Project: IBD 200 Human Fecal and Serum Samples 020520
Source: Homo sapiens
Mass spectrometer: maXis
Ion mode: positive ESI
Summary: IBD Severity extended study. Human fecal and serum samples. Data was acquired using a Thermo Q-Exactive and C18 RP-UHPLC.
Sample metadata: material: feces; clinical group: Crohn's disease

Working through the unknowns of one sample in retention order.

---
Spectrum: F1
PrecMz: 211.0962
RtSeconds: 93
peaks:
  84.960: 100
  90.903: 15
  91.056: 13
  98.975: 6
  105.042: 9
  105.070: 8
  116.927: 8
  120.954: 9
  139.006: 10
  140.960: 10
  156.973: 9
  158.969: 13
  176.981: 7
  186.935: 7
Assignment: By mass alone: 105.070 C8H9+.

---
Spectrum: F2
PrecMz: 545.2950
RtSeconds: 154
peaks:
  70.065: 16  # C4H8N+
  143.119: 5  # C7H15N2O+
  169.096: 6
  173.097: 6  # C12H13O+
  173.129: 58  # C8H17N2O2+
  201.124: 80  # C9H17N2O3+
  203.103: 100
  204.106: 25
  226.162: 5
  272.160: 64  # C12H22N3O4+
  273.163: 13
  274.139: 6  # C11H20N3O5+
  315.206: 6  # C19H27N2O2+
  343.201: 8  # C20H27N2O3+
Assignment: Likely formula C23H40N6O9 ([M+H]+, ion C23H41N6O9+). Class: Polypeptides.
Structure candidates for C23H40N6O9 [M+H]+, most likely first: CC(NC(=O)C(NC(=O)C(N)C(C)O)C(C)C)C(=O)NC(C)C(=O)N1CCCC1C(=O)NC(CO)C(=O)O (0.46); something else (0.54)

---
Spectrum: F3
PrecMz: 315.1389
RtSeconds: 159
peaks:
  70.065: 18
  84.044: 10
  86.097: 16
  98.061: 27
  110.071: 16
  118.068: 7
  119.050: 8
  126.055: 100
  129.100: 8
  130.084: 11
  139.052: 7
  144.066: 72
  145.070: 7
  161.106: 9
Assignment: By mass alone: 144.066 C6H10NO3+, 86.097 C5H12N+, 84.044 C4H6NO+, 70.065 C4H8N+. Ranked ion formulas (unconfirmed): C14H23N2O4S+ 0.12.

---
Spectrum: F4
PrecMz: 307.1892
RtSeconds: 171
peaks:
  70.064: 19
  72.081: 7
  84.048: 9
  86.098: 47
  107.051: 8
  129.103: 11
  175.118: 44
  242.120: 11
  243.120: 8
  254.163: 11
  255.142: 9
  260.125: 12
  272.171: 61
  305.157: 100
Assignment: By mass alone: 129.103 C6H13N2O+, 107.051 C7H7O+, 86.098 C5H12N+, 72.081 C4H10N+, 70.064 C4H8N+.

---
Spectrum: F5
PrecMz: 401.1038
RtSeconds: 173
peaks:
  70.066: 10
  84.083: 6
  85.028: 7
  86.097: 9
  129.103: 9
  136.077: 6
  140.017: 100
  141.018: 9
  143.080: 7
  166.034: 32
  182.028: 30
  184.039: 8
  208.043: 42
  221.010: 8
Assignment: Ion formula probably C19H17N2O8+. A better scan would help confirm this.

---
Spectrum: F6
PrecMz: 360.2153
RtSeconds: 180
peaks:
  72.081: 52  # C4H10N+
  84.045: 79  # C4H6NO+
  84.082: 16  # C5H10N+
  86.097: 100  # C5H12N+
  102.055: 43  # C4H8NO2+
  110.073: 12
  118.088: 15
  129.102: 16  # C6H13N2O+
  138.091: 29  # C8H12NO+
  155.118: 15  # C8H15N2O+
  183.114: 52  # C9H15N2O2+
  197.129: 32  # C10H17N2O2+
  201.123: 26  # C9H17N2O3+
  215.140: 47  # C10H19N2O3+
Assignment: [M+H]+ of C16H29N3O6; a weak lead is Glu-Val-Leu, CC(C)CC(NC(=O)C(NC(=O)C(N)CCC(=O)O)C(C)C)C(=O)O or something close to it. Class: Polypeptides.
Structure candidates for C16H29N3O6 [M+H]+, most likely first: Glu-Val-Ile, CCC(C)C(NC(=O)C(NC(=O)C(N)CCC(=O)O)C(C)C)C(=O)O (0.30); Glu-Val-Leu, CC(C)CC(NC(=O)C(NC(=O)C(N)CCC(=O)O)C(C)C)C(=O)O (0.10); something else (0.60)

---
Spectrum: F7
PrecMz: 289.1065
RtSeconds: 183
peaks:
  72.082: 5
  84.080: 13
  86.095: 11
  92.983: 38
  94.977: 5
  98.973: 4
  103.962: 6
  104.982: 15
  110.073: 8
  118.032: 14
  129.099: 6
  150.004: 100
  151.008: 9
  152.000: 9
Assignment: By mass alone: 84.080 C5H10N+. Ranked ion formulas (unconfirmed): C12H21N2O2S2+ 0.09.

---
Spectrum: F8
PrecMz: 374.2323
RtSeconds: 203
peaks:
  84.045: 42  # C4H6NO+
  86.097: 100  # C5H12N+
  87.099: 7
  102.055: 24  # C4H8NO2+
  103.058: 9
  129.065: 13
  129.103: 11  # C6H13N2O+
  130.066: 9  # C9H8N+
  132.102: 9  # C6H14NO2+
  141.065: 12  # C6H9N2O2+
  152.106: 12
  196.146: 9  # C10H18N3O+
  197.131: 39
  215.139: 23  # C10H19N2O3+
Assignment: Likely formula C17H31N3O6 ([M+H]+, ion C17H32N3O6+).
Structure candidates for C17H31N3O6 [M+H]+, most likely first: Leu-Glu-Ile, CCC(C)C(NC(=O)C(CCC(=O)O)NC(=O)C(N)CC(C)C)C(=O)O (0.15); Glu-Ile-Leu, CCC(C)C(NC(=O)C(N)CCC(=O)O)C(=O)NC(CC(C)C)C(=O)O (0.14); Ile-Glu-Ile, CCC(C)C(N)C(=O)NC(CCC(=O)O)C(=O)NC(C(=O)O)C(C)CC (0.08); Glu-Leu-Ile, CCC(C)C(NC(=O)C(CC(C)C)NC(=O)C(N)CCC(=O)O)C(=O)O (0.06); something else (0.57)

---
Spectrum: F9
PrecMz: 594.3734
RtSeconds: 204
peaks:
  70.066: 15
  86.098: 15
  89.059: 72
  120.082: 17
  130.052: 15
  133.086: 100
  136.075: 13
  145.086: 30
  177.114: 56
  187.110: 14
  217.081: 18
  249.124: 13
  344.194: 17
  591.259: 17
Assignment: By mass alone: 120.082 C8H10N+, 89.059 C4H9O2+, 86.098 C5H12N+, 70.066 C4H8N+.

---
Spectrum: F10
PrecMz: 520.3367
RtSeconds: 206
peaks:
  86.096: 11
  89.059: 100  # C4H9O2+ (piece *CCOCCO)
  116.070: 15
  120.082: 10
  132.104: 15
  133.086: 70  # C6H13O3+ (piece *CCOCCOCCO)
  134.089: 10
  136.078: 16
  143.119: 10
  177.112: 21  # C8H17O4+ (piece *CCOCCOCCOCCO)
  200.140: 9
  201.121: 12
  274.101: 10
  364.049: 10
Assignment: [M+NH4]+ of C22H46O12, probably undecaethylene glycol, OCCOCCOCCOCCOCCOCCOCCOCCOCCOCCOCCO. Class: Organooxygen compounds.
Structure candidates for C22H46O12 [M+NH4]+, most likely first: undecaethylene glycol, OCCOCCOCCOCCOCCOCCOCCOCCOCCOCCOCCO (0.89); something else (0.11)

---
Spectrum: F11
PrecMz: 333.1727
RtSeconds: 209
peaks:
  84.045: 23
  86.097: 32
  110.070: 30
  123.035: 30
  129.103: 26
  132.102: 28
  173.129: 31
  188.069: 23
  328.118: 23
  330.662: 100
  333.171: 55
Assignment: By mass alone: 86.097 C5H12N+, 84.045 C4H6NO+.

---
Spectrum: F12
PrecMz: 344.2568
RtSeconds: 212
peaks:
  69.070: 3
  72.082: 10
  86.097: 100  # C5H12N+
  87.100: 5
  120.082: 4  # C8H10N+
  138.068: 4
  169.072: 3
  175.124: 3
  183.149: 3
  199.181: 14  # C11H23N2O+
  206.132: 3
  231.173: 4
  328.121: 3
Assignment: [M+H]+ of C17H33N3O4; a weak lead is Leu-Ile-Val, CCC(C)C(NC(=O)C(N)CC(C)C)C(=O)NC(C(=O)O)C(C)C or something close to it.
Structure candidates for C17H33N3O4 [M+H]+, most likely first: Ile-Ile-Val, CCC(C)C(N)C(=O)NC(C(=O)NC(C(=O)O)C(C)C)C(C)CC (0.08); Leu-Ile-Val, CCC(C)C(NC(=O)C(N)CC(C)C)C(=O)NC(C(=O)O)C(C)C (0.07); Ile-Leu-Val, CCC(C)C(N)C(=O)NC(CC(C)C)C(=O)NC(C(=O)O)C(C)C (0.06); Leu-Leu-Val, CC(C)CC(N)C(=O)NC(CC(C)C)C(=O)NC(C(=O)O)C(C)C (0.04); something else (0.75)

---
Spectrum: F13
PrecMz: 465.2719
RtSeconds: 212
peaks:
  72.080: 8
  86.096: 17  # C5H12N+
  120.081: 6  # C8H10N+
  129.104: 9  # C6H13N2O+
  136.076: 100  # C8H10NO+
  143.109: 5
  173.127: 7
  207.113: 49  # C11H15N2O2+
  208.117: 16
  219.147: 8  # C8H19N4O3+
  223.115: 5
  231.170: 7  # C11H23N2O3+
  235.107: 35  # C12H15N2O3+
  263.139: 7  # C14H19N2O3+
Assignment: Likely formula C23H36N4O6 ([M+H]+, ion C23H37N4O6+).

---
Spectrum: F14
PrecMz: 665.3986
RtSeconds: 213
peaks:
  89.059: 42  # C4H9O2+
  90.064: 4
  101.059: 8  # C5H9O2+
  131.069: 5  # C6H11O3+
  133.086: 100  # C6H13O3+
  134.089: 3
  145.085: 10
  175.094: 5
  177.114: 33
  215.130: 4
  221.136: 5
  233.137: 4  # C11H21O5+
  277.166: 4  # C13H25O6+
  665.396: 7  # C29H61O16+ precursor
Assignment: Ion formula probably C29H61O16+.
Structure candidates for C29H60O16 [M+H]+, most likely first: OCCOCCOCCOCCOCCOCCOCCOCC(O)COCCOCCOCCOCCOCCOCCO (in silico) (0.05); OCCOCCOCCOCCOCCOCCOCCOCCOCCOCCOCCOCCOCCOCC(O)CO (in silico) (0.03); OCCOCCOCCOCCOCCOCCOCCOCOCCOCCOCCOCCOCCOCCOCCO (in silico) (0.03); something else (0.89)

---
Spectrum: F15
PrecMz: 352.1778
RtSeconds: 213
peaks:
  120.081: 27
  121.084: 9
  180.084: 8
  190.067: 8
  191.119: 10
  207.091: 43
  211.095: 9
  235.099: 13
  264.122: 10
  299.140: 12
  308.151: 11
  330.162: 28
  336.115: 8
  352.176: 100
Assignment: By mass alone: 120.081 C8H10N+.
